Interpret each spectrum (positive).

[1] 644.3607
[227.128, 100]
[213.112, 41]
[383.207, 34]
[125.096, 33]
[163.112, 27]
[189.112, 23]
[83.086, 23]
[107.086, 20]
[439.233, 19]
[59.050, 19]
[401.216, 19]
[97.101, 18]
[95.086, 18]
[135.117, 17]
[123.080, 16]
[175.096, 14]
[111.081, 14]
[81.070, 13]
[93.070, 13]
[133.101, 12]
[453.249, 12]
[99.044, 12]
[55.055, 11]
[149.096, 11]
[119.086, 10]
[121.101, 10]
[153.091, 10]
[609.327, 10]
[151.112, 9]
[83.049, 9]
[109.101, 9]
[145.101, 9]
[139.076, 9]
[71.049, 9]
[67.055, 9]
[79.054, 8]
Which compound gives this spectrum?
Small ions: 151.112 C10H15O+, 149.096 C10H13O+, 145.101 C11H13+, 135.117 C10H15+, 133.101 C10H13+, 125.096 C8H13O+, 121.101 C9H13+, 119.086 C9H11+, 111.081 C7H11O+, 109.101 C8H13+, 107.086 C8H11+, 99.044 C5H7O2+, 97.101 C7H13+, 95.086 C7H11+, 93.070 C7H9+, 83.086 C6H11+, 83.049 C5H7O+, 81.070 C6H9+, 79.054 C6H7+, 71.049 C4H7O+, 67.055 C5H7+, 59.050 C3H7O+, 55.055 C4H7+. Formula candidates: C32H54NO12+, score 0.12. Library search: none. tR 238 s.

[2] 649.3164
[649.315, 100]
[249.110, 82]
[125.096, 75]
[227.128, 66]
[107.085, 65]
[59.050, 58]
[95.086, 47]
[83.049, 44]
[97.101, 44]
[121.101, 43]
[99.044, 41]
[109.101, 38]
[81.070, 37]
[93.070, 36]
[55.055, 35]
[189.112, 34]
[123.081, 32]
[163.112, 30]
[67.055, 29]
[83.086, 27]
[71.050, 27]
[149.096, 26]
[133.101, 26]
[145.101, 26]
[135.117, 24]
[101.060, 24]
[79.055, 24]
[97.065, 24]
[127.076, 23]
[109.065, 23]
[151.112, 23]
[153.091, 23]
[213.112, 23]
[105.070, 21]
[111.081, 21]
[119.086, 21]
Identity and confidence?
Small ions: 151.112 C10H15O+, 149.096 C10H13O+, 145.101 C11H13+, 135.117 C10H15+, 133.101 C10H13+, 127.076 C7H11O2+, 123.081 C8H11O+, 121.101 C9H13+, 119.086 C9H11+, 111.081 C7H11O+, 109.101 C8H13+, 109.065 C7H9O+, 107.085 C8H11+, 105.070 C8H9+, 101.060 C5H9O2+, 99.044 C5H7O2+, 97.101 C7H13+, 97.065 C6H9O+, 95.086 C7H11+, 93.070 C7H9+, 83.086 C6H11+, 83.049 C5H7O+, 81.070 C6H9+, 79.055 C6H7+, 71.050 C4H7O+, 67.055 C5H7+, 59.050 C3H7O+, 55.055 C4H7+. Formula candidates: C32H50NaO12+, score 0.10. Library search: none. tR 239 s.

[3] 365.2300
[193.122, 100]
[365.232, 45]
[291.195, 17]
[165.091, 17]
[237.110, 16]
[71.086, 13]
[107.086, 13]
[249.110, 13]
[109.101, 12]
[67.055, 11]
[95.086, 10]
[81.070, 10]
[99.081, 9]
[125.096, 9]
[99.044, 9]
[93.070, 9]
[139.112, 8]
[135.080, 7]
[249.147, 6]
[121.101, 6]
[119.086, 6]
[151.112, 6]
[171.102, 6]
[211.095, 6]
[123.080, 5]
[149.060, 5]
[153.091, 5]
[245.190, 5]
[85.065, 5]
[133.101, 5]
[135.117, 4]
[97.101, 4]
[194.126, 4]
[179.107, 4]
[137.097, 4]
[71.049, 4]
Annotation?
Tentative composition C21H33O5+. A better scan would help confirm this. tR 239 s.
Peak formulas, by exact mass: 67.055 = C5H7+; 71.049 = C4H7O+; 71.086 = C5H11+; 81.070 = C6H9+; 85.065 = C5H9O+; 93.070 = C7H9+; 95.086 = C7H11+; 97.101 = C7H13+; 99.044 = C5H7O2+; 99.081 = C6H11O+; 107.086 = C8H11+; 109.101 = C8H13+; 119.086 = C9H11+; 121.101 = C9H13+; 123.080 = C8H11O+; 125.096 = C8H13O+; 133.101 = C10H13+; 135.080 = C9H11O+; 135.117 = C10H15+; 137.097 = C9H13O+; 139.112 = C9H15O+; 149.060 = C9H9O2+; 151.112 = C10H15O+; 153.091 = C9H13O2+; 165.091 = C10H13O2+; 171.102 = C9H15O3+ loss of C12H18O2; 179.107 = C11H15O2+ loss of C10H18O3; 193.122 = C12H17O2+ loss of C9H16O3; 245.190 = C17H25O+ loss of C4H8O4; 291.195 = C18H27O3+ loss of C3H6O2; 365.232 = C21H33O5+ (precursor)

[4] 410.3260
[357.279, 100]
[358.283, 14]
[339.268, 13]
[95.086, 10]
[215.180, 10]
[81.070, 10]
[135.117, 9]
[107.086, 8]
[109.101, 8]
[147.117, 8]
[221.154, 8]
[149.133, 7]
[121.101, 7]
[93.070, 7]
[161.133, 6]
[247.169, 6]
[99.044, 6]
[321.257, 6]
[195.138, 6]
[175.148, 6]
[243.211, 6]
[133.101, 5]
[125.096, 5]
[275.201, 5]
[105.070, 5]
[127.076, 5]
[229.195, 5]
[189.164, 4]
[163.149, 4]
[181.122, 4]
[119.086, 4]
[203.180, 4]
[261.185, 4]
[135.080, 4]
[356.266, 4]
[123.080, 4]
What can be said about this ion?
Likely Deoxycholic acid, CC(CCC(=O)O)C1CCC2C3CCC4CC(O)CCC4(C)C3CC(O)C12C or a close isomer (C24H40O4, [M+NH4]+). Likely class: Steroids and steroid derivatives. tR 240 s.
Peak formulas, by exact mass: 81.070 = C6H9+; 93.070 = C7H9+; 95.086 = C7H11+; 99.044 = C5H7O2+; 105.070 = C8H9+; 107.086 = C8H11+; 109.101 = C8H13+; 119.086 = C9H11+; 121.101 = C9H13+; 125.096 = C8H13O+; 127.076 = C7H11O2+; 133.101 = C10H13+; 135.117 = C10H15+; 147.117 = C11H15+; 149.133 = C11H17+; 161.133 = C12H17+; 163.149 = C12H19+; 175.148 = C13H19+; 181.122 = C11H17O2+; 189.164 = C14H21+; 195.138 = C12H19O2+; 203.180 = C15H23+; 215.180 = C16H23+ loss of C8H21NO4; 221.154 = C14H21O2+ loss of C10H23NO2; 321.257 = C24H33+ loss of H11NO4; 339.268 = C24H35O+ loss of H9NO3; 357.279 = C24H37O2+ loss of 2 H2O + NH3
Structure candidates for C24H40O4 [M+NH4]+, most likely first: Deoxycholic acid, CC(CCC(=O)O)C1CCC2C3CCC4CC(O)CCC4(C)C3CC(O)C12C 0.41; Hyodeoxycholic acid, CC(CCC(=O)O)C1CCC2C3CC(O)C4CC(O)CCC4(C)C3CCC12C 0.08; ChenoDeoxyCholic acid, CC(CCC(=O)O)C1CCC2C3C(O)CC4CC(O)CCC4(C)C3CCC12C 0.08; CC(CCC(=O)O)C1CCC2C3CCC4CC(O)CCC4(C)C3C(O)CC12C 0.04; 11beta,12beta-Dihydroxy-5beta-cholan-24-oic Acid, CC(CCC(=O)O)C1CCC2C3CCC4CCCCC4(C)C3C(O)C(O)C12C 0.04; not listed 0.35

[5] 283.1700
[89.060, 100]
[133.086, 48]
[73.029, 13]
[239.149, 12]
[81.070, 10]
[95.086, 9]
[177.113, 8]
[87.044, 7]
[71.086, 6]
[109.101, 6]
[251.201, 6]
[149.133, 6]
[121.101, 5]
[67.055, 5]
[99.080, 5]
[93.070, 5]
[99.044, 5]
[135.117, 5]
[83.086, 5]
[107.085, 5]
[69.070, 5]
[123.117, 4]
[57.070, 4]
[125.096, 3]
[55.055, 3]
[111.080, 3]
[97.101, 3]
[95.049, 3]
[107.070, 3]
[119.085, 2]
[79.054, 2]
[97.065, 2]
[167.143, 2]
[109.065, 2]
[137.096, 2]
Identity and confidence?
Small ions: 149.133 C11H17+, 121.101 C9H13+, 109.101 C8H13+, 95.086 C7H11+, 93.070 C7H9+, 89.060 C4H9O2+, 87.044 C4H7O2+, 81.070 C6H9+, 73.029 C3H5O2+, 71.086 C5H11+, 67.055 C5H7+. Commonly read as 89.060 (polyethylene glycol unit), though other structures fit. No confident formula. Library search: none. tR 241 s.

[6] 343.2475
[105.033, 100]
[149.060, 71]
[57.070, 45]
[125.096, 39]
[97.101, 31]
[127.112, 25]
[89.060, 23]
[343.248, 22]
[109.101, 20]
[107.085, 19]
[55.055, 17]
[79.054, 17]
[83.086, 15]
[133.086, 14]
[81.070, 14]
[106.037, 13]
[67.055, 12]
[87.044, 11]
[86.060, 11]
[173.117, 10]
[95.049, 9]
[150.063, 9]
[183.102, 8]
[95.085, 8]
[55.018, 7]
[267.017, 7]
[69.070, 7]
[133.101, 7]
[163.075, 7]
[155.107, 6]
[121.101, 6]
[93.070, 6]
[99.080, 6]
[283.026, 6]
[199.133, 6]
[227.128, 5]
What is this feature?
Ion C19H35O5+, likely [M+H]+ of C19H34O5; structure open. tR 241 s.
Peak formulas, by exact mass: 55.018 = C3H3O+; 55.055 = C4H7+; 57.070 = C4H9+; 67.055 = C5H7+; 69.070 = C5H9+; 79.054 = C6H7+; 81.070 = C6H9+; 83.086 = C6H11+; 87.044 = C4H7O2+; 93.070 = C7H9+; 95.049 = C6H7O+; 95.085 = C7H11+; 97.101 = C7H13+; 99.080 = C6H11O+; 105.033 = C7H5O+; 107.085 = C8H11+; 109.101 = C8H13+; 121.101 = C9H13+; 125.096 = C8H13O+; 127.112 = C8H15O+; 133.101 = C10H13+; 149.060 = C9H9O2+ loss of C10H26O3; 155.107 = C9H15O2+ loss of C10H20O3; 163.075 = C10H11O2+ loss of C9H24O3; 173.117 = C9H17O3+ loss of C10H18O2; 183.102 = C10H15O3+ loss of C9H20O2; 199.133 = C11H19O3+ loss of C8H16O2; 227.128 = C12H19O4+ loss of C7H16O; 343.248 = C19H35O5+ (precursor)

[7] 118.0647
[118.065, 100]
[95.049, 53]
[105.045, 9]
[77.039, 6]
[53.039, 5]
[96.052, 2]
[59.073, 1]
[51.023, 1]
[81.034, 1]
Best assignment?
Tentative composition C8H8N+. tR 241 s.

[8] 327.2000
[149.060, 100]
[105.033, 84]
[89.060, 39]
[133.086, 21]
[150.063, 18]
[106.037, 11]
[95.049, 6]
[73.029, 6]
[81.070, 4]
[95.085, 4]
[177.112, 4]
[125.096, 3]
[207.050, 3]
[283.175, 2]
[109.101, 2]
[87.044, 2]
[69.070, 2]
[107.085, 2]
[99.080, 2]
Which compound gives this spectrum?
[M+H]+ of C14H30O8, probably heptaethylene glycol, OCCOCCOCCOCCOCCOCCOCCO. Likely class: Organooxygen compounds. A better scan would help confirm this. tR 242 s.
Peak formulas, by exact mass: 73.029 = C3H5O2+; 81.070 = C6H9+; 89.060 = C4H9O2+ (*CCOCCO); 95.049 = C6H7O+; 105.033 = C7H5O+; 133.086 = C6H13O3+ (*CCOCCOCCO); 149.060 = C9H9O2+ loss of C5H22O6
Structure candidates for C14H30O8 [M+H]+, most likely first: heptaethylene glycol, OCCOCCOCCOCCOCCOCCOCCO 0.81; not listed 0.19

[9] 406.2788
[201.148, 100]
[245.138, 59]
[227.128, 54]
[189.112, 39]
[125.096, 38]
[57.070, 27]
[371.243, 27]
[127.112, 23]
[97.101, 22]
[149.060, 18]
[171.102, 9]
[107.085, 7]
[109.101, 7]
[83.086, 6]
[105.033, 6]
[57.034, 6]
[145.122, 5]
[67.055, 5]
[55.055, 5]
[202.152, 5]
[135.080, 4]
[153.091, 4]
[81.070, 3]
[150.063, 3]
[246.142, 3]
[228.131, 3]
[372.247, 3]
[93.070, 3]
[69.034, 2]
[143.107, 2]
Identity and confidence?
Tentative composition C20H40NO7+. tR 243 s.
Peak formulas, by exact mass: 55.055 = C4H7+; 57.034 = C3H5O+; 57.070 = C4H9+; 67.055 = C5H7+; 83.086 = C6H11+; 97.101 = C7H13+; 105.033 = C7H5O+; 107.085 = C8H11+; 109.101 = C8H13+; 125.096 = C8H13O+; 127.112 = C8H15O+; 135.080 = C9H11O+; 145.122 = C8H17O2+; 149.060 = C9H9O2+; 171.102 = C9H15O3+; 189.112 = C9H17O4+; 201.148 = C11H21O3+; 245.138 = C12H21O5+ loss of C8H19NO2; 371.243 = C20H35O6+ loss of H2O + NH3

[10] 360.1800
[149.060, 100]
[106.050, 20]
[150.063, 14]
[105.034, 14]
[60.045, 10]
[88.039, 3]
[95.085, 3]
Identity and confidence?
Tentative composition C20H26NO5+. tR 243 s.
Peak formulas, by exact mass: 60.045 = C2H6NO+; 105.034 = C7H5O+; 106.050 = C3H8NO3+; 149.060 = C9H9O2+

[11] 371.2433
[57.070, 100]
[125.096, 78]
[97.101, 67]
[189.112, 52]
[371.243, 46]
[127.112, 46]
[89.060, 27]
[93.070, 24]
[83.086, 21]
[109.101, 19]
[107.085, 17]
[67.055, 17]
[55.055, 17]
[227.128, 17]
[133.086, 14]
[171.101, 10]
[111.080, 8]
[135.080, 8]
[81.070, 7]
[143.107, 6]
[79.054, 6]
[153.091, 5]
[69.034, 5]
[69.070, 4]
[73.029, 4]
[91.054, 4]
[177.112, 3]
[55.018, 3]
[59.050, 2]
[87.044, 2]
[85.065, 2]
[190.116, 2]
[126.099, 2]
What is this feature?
Tentative composition C20H35O6+. tR 245 s.
Peak formulas, by exact mass: 55.055 = C4H7+; 57.070 = C4H9+; 67.055 = C5H7+; 69.034 = C4H5O+; 79.054 = C6H7+; 81.070 = C6H9+; 83.086 = C6H11+; 89.060 = C4H9O2+; 93.070 = C7H9+; 97.101 = C7H13+; 107.085 = C8H11+; 109.101 = C8H13+; 111.080 = C7H11O+; 125.096 = C8H13O+; 127.112 = C8H15O+; 133.086 = C6H13O3+; 135.080 = C9H11O+; 143.107 = C8H15O2+; 153.091 = C9H13O2+; 171.101 = C9H15O3+; 189.112 = C9H17O4+ loss of C11H18O2; 227.128 = C12H19O4+ loss of C8H16O2; 371.243 = C20H35O6+ (precursor)

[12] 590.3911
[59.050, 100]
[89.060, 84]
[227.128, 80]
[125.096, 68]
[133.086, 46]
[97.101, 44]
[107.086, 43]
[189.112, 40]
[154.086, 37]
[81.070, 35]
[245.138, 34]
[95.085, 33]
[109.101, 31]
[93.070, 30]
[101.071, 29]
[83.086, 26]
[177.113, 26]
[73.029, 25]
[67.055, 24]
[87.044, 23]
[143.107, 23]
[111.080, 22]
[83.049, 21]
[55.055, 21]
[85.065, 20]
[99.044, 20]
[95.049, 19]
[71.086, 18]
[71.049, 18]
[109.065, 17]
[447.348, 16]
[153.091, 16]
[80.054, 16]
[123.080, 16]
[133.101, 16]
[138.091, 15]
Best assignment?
Small ions: 143.107 C8H15O2+, 138.091 C8H12NO+, 133.101 C10H13+, 123.080 C8H11O+, 109.101 C8H13+, 107.086 C8H11+, 101.071 C4H9N2O+, 97.101 C7H13+, 95.085 C7H11+, 95.049 C6H7O+, 93.070 C7H9+, 89.060 C4H9O2+, 87.044 C4H7O2+, 85.065 C5H9O+, 83.086 C6H11+, 83.049 C5H7O+, 81.070 C6H9+, 73.029 C3H5O2+, 71.086 C5H11+, 71.049 C4H7O+, 67.055 C5H7+, 59.050 C3H7O+, 55.055 C4H7+. Commonly read as 89.060 (polyethylene glycol unit), though other structures fit. Formula candidates: C30H56NO10+, score 0.32. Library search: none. tR 246 s.

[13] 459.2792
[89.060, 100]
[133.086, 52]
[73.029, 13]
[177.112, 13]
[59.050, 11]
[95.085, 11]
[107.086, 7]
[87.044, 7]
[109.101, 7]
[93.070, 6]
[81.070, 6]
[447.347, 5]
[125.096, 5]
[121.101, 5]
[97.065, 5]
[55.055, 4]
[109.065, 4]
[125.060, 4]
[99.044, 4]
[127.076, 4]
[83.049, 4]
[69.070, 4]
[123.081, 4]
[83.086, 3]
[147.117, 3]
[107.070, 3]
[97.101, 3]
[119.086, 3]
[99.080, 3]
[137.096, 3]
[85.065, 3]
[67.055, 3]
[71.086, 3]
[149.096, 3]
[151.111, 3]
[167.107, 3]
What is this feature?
[M+H]+ of C20H42O11; best candidate, uncertain: decaethylene glycol, OCCOCCOCCOCCOCCOCCOCCOCCOCCOCCO. Likely class: Organooxygen compounds. tR 247 s.
Peak formulas, by exact mass: 55.055 = C4H7+; 59.050 = C3H7O+; 73.029 = C3H5O2+; 81.070 = C6H9+; 87.044 = C4H7O2+; 89.060 = C4H9O2+; 93.070 = C7H9+; 95.085 = C7H11+; 97.065 = C6H9O+; 107.086 = C8H11+; 109.065 = C7H9O+; 109.101 = C8H13+; 121.101 = C9H13+; 125.096 = C8H13O+; 133.086 = C6H13O3+; 177.112 = C8H17O4+
Structure candidates for C20H42O11 [M+H]+, most likely first: decaethylene glycol, OCCOCCOCCOCCOCCOCCOCCOCCOCCOCCO 0.62; not listed 0.38

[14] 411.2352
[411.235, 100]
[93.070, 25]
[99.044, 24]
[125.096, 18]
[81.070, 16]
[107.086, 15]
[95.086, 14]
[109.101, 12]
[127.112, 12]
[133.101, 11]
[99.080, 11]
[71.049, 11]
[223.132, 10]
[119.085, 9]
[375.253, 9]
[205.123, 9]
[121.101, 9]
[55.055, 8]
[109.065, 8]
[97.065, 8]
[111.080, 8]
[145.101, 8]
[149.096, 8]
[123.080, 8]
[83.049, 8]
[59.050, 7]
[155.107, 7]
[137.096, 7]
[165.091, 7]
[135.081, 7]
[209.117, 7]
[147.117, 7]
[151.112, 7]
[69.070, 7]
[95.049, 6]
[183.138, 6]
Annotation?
Small ions: 155.107 C9H15O2+, 147.117 C11H15+, 145.101 C11H13+, 135.081 C9H11O+, 133.101 C10H13+, 125.096 C8H13O+, 121.101 C9H13+, 119.085 C9H11+, 111.080 C7H11O+, 109.101 C8H13+, 109.065 C7H9O+, 107.086 C8H11+, 99.044 C5H7O2+, 95.086 C7H11+, 93.070 C7H9+, 81.070 C6H9+, 71.049 C4H7O+, 69.070 C5H9+, 59.050 C3H7O+, 55.055 C4H7+. Formula candidates: C22H35O7+, score 0.22. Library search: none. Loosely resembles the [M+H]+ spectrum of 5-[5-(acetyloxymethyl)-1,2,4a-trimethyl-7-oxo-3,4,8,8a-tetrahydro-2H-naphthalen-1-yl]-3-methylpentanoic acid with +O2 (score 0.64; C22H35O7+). tR 247 s.

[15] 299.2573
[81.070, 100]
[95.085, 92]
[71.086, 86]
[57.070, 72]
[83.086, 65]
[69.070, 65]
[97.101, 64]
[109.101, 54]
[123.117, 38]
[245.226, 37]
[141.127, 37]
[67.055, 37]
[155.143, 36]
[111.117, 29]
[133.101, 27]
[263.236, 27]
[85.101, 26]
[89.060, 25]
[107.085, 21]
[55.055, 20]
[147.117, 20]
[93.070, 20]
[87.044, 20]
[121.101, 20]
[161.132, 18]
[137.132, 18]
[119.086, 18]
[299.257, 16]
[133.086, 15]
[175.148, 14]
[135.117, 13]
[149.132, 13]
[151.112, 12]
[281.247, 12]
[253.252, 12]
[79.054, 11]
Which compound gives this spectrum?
Ion C18H35O3+, likely [M+H]+ of C18H34O3; structure open. Likely class: Fatty Acyls. tR 248 s.
Peak formulas, by exact mass: 55.055 = C4H7+; 57.070 = C4H9+; 67.055 = C5H7+; 69.070 = C5H9+; 71.086 = C5H11+; 79.054 = C6H7+; 81.070 = C6H9+; 83.086 = C6H11+; 85.101 = C6H13+; 87.044 = C4H7O2+; 93.070 = C7H9+; 95.085 = C7H11+; 97.101 = C7H13+; 107.085 = C8H11+ loss of C10H24O3; 109.101 = C8H13+ loss of C10H22O3; 111.117 = C8H15+ loss of C10H20O3; 119.086 = C9H11+ loss of C9H24O3; 121.101 = C9H13+ loss of C9H22O3; 123.117 = C9H15+ loss of C9H20O3; 133.101 = C10H13+ loss of C8H22O3; 135.117 = C10H15+ loss of C8H20O3; 137.132 = C10H17+ loss of C8H18O3; 141.127 = C9H17O+ loss of C9H18O2; 147.117 = C11H15+ loss of C7H20O3; 149.132 = C11H17+ loss of C7H18O3; 151.112 = C10H15O+ loss of C8H20O2; 155.143 = C10H19O+ loss of C8H16O2; 161.132 = C12H17+ loss of C6H18O3; 245.226 = C18H29+ loss of 3 H2O; 253.252 = C17H33O+ loss of CH2O2; 263.236 = C18H31O+ loss of 2 H2O; 281.247 = C18H33O2+ loss of H2O; 299.257 = C18H35O3+ (precursor)
Structure candidates for C18H34O3 [M+H]+, most likely first: 9-Oxooctadecanoic acid, CCCCCCCCCC(=O)CCCCCCCC(=O)O 0.30; 10-Oxooctadecanoic acid, CCCCCCCCC(=O)CCCCCCCCC(=O)O 0.05; FA 18:1+1O, CCCCCCCCC1OC1CCCCCCCC(=O)O 0.04; not listed 0.61

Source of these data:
Source given for the study: environmental samples
Instrument: Q Exactive
Preparation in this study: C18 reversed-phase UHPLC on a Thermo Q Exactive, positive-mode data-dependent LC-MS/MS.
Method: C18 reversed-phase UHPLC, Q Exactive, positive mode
Title: EMP 500 Metabolomics
Repository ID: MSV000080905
